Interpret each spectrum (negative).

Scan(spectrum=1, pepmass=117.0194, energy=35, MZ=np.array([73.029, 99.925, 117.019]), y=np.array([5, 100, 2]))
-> Composition C4H5O4-; not identified further. The spectrum may be mixed. Eluted at 4.5 min.

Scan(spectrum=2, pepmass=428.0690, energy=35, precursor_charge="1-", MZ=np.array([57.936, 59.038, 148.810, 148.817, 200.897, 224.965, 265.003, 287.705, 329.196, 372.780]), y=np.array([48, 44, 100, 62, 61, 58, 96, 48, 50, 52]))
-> Reads as inorganic or metal-containing ion. Eluted at 4.5 min.

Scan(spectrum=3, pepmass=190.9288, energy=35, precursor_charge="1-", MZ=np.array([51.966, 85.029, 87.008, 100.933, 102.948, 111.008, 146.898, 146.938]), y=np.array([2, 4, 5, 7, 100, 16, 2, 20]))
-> Reads as inorganic or metal-containing ion. Eluted at 4.5 min.

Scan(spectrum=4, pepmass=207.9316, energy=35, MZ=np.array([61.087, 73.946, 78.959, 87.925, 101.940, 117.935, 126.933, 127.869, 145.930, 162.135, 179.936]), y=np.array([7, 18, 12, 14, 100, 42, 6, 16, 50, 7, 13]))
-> Reads as inorganic or metal-containing ion. Eluted at 4.6 min.

Scan(spectrum=5, pepmass=548.1055, energy=35, precursor_charge="1-", MZ=np.array([60.900, 78.959, 96.969, 110.035, 111.020, 192.990, 211.000, 304.033, 305.018, 321.338, 322.043, 323.027, 430.388, 436.075, 548.102]), y=np.array([4, 9, 7, 9, 100, 8, 9, 3, 2, 2, 6, 3, 2, 10, 75]), annotation=["", "O3P-", "H2O4P-", "C4H4N3O-", "C4H3N2O2-", "C5H6O6P-", "C5H8O7P-", "", "", "", "C9H13N3O8P-", "", "", "C14H19N3O11P-", "C18H23N5O13P- precursor"])
-> Tentatively Nc1ccn(C2OC(COP(=O)(O)OC3C(CO)OC(n4ccc(=O)[nH]c4=O)C3O)C(O)C2O)c(=O)n1 or a related isomer (C18H24N5O13P, [M-H]-). Class: Pyrimidine nucleotides. Eluted at 4.6 min.
Ranked candidates for C18H24N5O13P [M-H]-: Nc1ccn(C2OC(COP(=O)(O)OC3C(CO)OC(n4ccc(=O)[nH]c4=O)C3O)C(O)C2O)c(=O)n1 0.34; Nc1ccn(C2OC(CO)C(OP(=O)(O)OCC3OC(n4ccc(=O)[nH]c4=O)C(O)C3O)C2O)c(=O)n1 0.34; Nc1ccn(C2OC(COP(=O)(O)OC3C(O)C(CO)OC3n3ccc(=O)[nH]c3=O)C(O)C2O)c(=O)n1 0.03; not listed 0.29

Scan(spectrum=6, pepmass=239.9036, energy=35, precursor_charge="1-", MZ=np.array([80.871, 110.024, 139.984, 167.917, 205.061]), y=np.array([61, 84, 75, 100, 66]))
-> Ion formula probably C6HCl3NO3-. This scan alone may not settle the call. Some main peaks are unassigned, so the spectrum may be mixed. Eluted at 4.6 min.

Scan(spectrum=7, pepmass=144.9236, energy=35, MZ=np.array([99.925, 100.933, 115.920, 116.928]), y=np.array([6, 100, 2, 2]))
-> Reads as inorganic or metal-containing ion. Eluted at 4.6 min.

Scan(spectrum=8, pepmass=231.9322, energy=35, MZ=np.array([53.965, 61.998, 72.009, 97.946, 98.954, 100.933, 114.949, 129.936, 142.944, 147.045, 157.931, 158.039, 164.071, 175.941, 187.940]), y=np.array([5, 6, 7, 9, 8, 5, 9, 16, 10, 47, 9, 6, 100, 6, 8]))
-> Reads as inorganic or metal-containing ion. This scan alone may not settle the call. The spectrum may be mixed. Eluted at 4.6 min.

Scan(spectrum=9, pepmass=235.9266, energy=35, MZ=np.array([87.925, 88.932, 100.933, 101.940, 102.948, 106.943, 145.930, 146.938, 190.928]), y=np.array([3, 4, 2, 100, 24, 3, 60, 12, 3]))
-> Reads as inorganic or metal-containing ion. Eluted at 4.6 min.

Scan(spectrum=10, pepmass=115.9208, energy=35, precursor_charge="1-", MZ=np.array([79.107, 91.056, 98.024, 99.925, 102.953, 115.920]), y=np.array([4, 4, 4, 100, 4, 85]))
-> Reads as inorganic or metal-containing ion. Eluted at 4.6 min.

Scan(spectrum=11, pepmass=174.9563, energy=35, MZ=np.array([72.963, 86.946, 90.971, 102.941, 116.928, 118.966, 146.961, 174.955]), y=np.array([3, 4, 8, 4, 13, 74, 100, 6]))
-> Reads as calcium adduct ion (CaC3H3O6-). Eluted at 4.6 min.

Scan(spectrum=12, pepmass=232.0596, energy=35, precursor_charge="1-", MZ=np.array([50.081, 50.911, 53.908, 85.946, 97.946, 114.948, 129.936, 142.944, 147.045, 157.931, 164.071, 173.805, 175.941, 186.933, 187.942, 199.991]), y=np.array([6, 7, 8, 8, 12, 9, 19, 10, 37, 8, 100, 6, 15, 12, 13, 8]), annotation=["", "", "", "", "", "", "", "", "C9H7O2- (*C(Cc1ccccc1)C(=O)O)", "", "C9H10NO2- (loss of CHNaO2)", "", "", "", "", ""])
-> Likely Phenylalanine, NC(Cc1ccccc1)C(=O)O (C9H11NO2, [M-H+HCOONa]-). This ion alone may not settle the call. The spectrum may be mixed. Eluted at 4.6 min.

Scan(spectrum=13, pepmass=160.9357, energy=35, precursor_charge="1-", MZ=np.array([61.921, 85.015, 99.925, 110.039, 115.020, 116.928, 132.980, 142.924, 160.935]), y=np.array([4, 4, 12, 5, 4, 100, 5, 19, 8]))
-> Reads as inorganic or metal-containing ion. The spectrum may be mixed. Eluted at 4.6 min.

Scan(spectrum=14, pepmass=135.0313, energy=35, precursor_charge="1-", MZ=np.array([75.008, 79.014, 89.024, 92.025, 99.925, 135.031]), y=np.array([10, 9, 19, 100, 15, 82]), annotation=["", "", "", "C4H2N3- (loss of HNCO)", "", "C5H3N4O- precursor"])
-> Composition C5H3N4O-; not identified further. This scan alone may not settle the call. The spectrum may be mixed. Eluted at 4.6 min.

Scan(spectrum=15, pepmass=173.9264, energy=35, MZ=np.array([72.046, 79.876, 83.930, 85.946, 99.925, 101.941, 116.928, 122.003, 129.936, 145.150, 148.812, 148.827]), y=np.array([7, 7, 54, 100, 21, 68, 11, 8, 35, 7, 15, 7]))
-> Reads as inorganic or metal-containing ion. Eluted at 4.6 min.

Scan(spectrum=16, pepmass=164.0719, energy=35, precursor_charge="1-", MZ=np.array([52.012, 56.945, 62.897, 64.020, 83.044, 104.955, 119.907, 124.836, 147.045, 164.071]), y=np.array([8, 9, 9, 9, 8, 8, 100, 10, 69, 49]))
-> Ion formula probably C9H10NO2-. Eluted at 4.6 min.

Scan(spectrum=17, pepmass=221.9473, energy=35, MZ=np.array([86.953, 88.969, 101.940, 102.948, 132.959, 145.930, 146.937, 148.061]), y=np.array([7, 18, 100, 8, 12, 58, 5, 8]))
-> Reads as inorganic or metal-containing ion. Eluted at 4.6 min.

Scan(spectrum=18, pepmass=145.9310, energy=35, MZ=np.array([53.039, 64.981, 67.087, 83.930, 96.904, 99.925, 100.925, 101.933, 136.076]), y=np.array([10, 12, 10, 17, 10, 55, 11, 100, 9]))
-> Reads as inorganic or metal-containing ion. Eluted at 4.6 min.

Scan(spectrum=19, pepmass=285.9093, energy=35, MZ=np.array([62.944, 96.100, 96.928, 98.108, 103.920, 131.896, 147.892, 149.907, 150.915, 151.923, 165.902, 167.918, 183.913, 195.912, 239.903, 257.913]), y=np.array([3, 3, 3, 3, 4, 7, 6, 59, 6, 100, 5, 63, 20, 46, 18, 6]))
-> Reads as inorganic or metal-containing ion. Eluted at 4.6 min.

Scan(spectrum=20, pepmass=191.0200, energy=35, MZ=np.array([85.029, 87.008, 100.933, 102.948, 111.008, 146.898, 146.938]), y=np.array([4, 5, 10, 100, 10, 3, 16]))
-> Composition C6H7O7-; not identified further. Some main peaks are unassigned, so the spectrum may be mixed. The spectrum may be mixed. Eluted at 4.6 min.

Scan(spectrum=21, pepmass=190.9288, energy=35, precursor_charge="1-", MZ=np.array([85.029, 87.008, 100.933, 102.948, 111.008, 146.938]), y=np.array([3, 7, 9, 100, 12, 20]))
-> Reads as inorganic or metal-containing ion. Eluted at 4.6 min.

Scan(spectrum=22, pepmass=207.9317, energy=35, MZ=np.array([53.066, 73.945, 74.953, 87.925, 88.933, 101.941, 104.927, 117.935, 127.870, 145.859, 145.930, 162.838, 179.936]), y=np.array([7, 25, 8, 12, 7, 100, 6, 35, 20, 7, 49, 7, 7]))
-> Reads as inorganic or metal-containing ion. Eluted at 4.6 min.

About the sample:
Species: Homo sapiens
Acquired on: Thermo Fusion Tribrid Orbitrap
Preparation in this study: Biopsies (~5 mg) homogenised in 80% methanol, centrifuged, dried, reconstituted in 15% acetonitrile; reversed-phase UPLC CSH C18 on Orbitrap Fusion Tribrid, untargeted LC-MS.
Sample: clinical group: non-IBD control; treatment: none (non-IBD control); material: colon biopsy; factor: Control; chromatography: Reversed phase; ACQUITY UPLC CSH C18 (100 x 1 mm, 1.7 um)
Dataset: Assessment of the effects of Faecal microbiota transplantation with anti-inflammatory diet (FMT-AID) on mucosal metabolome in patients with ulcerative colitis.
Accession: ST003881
